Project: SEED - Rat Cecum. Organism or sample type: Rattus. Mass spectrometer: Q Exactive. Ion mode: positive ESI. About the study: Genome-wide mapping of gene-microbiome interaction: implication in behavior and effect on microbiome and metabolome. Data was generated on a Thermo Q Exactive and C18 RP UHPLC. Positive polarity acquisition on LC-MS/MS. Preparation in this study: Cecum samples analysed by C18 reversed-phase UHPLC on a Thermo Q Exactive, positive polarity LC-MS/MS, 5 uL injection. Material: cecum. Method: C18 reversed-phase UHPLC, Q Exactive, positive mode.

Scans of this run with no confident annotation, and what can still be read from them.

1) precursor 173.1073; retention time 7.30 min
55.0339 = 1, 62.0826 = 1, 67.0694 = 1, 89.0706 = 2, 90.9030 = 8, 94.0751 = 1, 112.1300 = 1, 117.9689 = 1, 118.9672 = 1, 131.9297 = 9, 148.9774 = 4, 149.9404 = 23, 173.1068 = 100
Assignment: Reads as inorganic or metal-containing ion. Confidence 0.80.

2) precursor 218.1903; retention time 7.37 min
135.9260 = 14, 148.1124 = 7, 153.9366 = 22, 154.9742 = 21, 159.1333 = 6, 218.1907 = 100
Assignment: Best ion formula, uncertain: C15H24N+. This scan alone may not settle the call.

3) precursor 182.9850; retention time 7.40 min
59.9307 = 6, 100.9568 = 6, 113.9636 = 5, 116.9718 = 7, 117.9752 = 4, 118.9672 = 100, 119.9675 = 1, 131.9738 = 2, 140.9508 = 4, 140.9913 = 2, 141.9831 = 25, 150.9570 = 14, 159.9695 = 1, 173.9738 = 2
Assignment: Reads as inorganic or metal-containing ion. Confidence 0.80.

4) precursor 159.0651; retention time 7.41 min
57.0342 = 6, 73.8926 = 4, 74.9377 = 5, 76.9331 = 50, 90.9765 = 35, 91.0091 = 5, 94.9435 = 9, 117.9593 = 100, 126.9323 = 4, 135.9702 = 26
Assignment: Reads as inorganic or metal-containing ion. Confidence 0.80.

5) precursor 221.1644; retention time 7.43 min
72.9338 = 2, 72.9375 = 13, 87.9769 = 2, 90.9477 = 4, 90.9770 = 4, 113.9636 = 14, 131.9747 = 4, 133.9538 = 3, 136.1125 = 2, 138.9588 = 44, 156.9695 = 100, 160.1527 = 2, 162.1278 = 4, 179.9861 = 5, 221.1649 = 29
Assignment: Reads as inorganic or metal-containing ion. Confidence 0.80.

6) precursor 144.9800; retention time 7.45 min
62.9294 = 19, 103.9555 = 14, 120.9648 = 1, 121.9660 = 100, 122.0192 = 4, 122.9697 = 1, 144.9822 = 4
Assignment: Reads as inorganic or metal-containing ion. This scan alone may not settle the call. Confidence 0.78.

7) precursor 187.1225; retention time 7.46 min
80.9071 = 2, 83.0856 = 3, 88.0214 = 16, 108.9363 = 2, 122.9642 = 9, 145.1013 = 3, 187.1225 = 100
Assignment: Small ions: 145.1013 C11H13+, 83.0856 C6H11+. No confident formula. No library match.

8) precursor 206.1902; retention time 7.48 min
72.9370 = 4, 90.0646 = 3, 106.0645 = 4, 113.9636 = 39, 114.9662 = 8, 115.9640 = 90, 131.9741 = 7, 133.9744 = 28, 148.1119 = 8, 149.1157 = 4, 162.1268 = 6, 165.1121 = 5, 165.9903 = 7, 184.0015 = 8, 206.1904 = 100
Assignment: Small ions: 148.1119 C10H14N+. No confident formula. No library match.

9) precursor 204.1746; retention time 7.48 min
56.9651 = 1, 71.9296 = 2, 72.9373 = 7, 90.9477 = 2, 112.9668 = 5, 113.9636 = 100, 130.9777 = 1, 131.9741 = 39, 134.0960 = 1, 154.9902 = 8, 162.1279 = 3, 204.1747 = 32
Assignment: Ion formula C14H22N+; adduct and structure open. Another ion of the same compound would help confirm this. Much of the strong signal is not assigned to this ion.

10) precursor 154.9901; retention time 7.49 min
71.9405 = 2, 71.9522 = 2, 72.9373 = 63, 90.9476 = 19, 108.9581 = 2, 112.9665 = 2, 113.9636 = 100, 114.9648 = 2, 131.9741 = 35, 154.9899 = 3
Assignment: Reads as inorganic or metal-containing ion. Confidence 0.80.

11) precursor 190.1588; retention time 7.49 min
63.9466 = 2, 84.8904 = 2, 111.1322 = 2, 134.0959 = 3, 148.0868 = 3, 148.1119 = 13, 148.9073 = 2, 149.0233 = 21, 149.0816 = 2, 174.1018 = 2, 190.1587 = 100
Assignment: Ion formula C13H20N+; adduct and structure open.

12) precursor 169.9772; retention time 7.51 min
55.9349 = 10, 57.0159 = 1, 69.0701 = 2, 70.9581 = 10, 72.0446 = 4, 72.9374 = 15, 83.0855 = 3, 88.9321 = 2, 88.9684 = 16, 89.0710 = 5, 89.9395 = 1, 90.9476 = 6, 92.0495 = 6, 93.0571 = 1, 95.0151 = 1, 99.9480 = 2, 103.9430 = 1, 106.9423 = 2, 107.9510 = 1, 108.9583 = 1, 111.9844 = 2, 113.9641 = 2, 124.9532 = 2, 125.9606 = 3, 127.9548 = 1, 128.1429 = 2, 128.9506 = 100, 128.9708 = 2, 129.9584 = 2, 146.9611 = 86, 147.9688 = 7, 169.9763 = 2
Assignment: Reads as inorganic or metal-containing ion. Confidence 0.80.

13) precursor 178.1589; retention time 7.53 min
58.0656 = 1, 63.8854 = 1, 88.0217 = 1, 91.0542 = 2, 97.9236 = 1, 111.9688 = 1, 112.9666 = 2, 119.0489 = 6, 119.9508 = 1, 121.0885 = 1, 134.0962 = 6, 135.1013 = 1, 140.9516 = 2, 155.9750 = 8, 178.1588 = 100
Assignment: Best ion formula, uncertain: C12H20N+.

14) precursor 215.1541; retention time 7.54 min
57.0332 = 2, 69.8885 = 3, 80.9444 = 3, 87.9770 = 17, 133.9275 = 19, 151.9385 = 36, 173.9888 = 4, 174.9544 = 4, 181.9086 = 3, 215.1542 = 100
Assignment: Reads as inorganic or metal-containing ion. Confidence 0.80.

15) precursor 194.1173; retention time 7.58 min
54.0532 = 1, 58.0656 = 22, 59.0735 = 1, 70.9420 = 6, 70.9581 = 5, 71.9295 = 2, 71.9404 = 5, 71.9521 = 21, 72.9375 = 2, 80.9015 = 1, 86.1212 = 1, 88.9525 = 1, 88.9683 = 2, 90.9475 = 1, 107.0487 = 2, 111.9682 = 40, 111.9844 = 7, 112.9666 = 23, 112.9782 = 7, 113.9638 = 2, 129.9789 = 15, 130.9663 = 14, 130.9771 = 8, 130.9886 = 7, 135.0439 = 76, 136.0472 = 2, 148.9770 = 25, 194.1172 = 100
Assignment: C11H16NO2+; most likely C11H16NO2 as [M]+. No structure assigned.
